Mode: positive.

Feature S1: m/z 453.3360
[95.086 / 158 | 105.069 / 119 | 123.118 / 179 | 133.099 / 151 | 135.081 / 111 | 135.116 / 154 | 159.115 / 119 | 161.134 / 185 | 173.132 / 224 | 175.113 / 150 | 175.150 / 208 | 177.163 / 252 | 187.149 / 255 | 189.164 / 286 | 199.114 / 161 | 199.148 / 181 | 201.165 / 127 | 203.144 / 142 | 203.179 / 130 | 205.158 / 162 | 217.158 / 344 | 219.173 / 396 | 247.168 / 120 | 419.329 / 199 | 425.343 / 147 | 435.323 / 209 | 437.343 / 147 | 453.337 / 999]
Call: Ion formula C30H45O3+; adduct and structure open. Elutes at 6.9 min.

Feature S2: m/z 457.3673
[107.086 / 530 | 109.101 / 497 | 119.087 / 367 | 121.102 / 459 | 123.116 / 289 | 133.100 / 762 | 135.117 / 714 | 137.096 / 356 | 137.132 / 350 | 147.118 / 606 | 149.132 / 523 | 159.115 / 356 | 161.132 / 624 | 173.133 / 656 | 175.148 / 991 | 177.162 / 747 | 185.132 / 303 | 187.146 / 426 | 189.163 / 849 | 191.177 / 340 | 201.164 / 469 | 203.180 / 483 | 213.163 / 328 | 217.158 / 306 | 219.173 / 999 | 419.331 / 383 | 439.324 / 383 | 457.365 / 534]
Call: Ion formula C30H49O3+; adduct and structure open. This scan alone may not settle the call. Elutes at 6.9 min.
Assigned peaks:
- m/z 107.086 C8H11+
- m/z 109.101 C8H13+
- m/z 123.116 C9H15+
- m/z 135.117 C10H15+
- m/z 137.096 C9H13O+
- m/z 137.132 C10H17+
- m/z 149.132 C11H17+
- m/z 161.132 C12H17+
- m/z 175.148 C13H19+
- m/z 185.132 C14H17+
- m/z 189.163 C14H21+
- m/z 201.164 C15H21+
- m/z 203.180 C15H23+
- m/z 213.163 C16H21+
- m/z 217.158 C15H21O+
- m/z 219.173 C15H23O+
- m/z 457.365 precursor

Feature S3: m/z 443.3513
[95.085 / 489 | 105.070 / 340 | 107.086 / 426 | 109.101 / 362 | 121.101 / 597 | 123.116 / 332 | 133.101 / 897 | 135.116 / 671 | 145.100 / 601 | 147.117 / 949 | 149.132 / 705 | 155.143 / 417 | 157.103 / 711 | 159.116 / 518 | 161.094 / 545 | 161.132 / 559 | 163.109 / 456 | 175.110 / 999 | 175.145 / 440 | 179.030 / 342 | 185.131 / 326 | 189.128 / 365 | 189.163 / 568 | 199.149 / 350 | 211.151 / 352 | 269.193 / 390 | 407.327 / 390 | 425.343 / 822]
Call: Fragments with one fitting formula: 161.132 C12H17+, 159.116 C12H15+, 155.143 C10H19O+, 149.132 C11H17+, 135.116 C10H15+, 109.101 C8H13+, 107.086 C8H11+, 105.070 C8H9+, 95.085 C7H11+. Elutes at 7.0 min.

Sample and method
Sample origin: Atta texana
Instrument: maXis
Method: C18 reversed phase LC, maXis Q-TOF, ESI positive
Setting: fungus garden layer C
Material: fungus garden
Extract: dichloromethane-methanol (2:1)
Title: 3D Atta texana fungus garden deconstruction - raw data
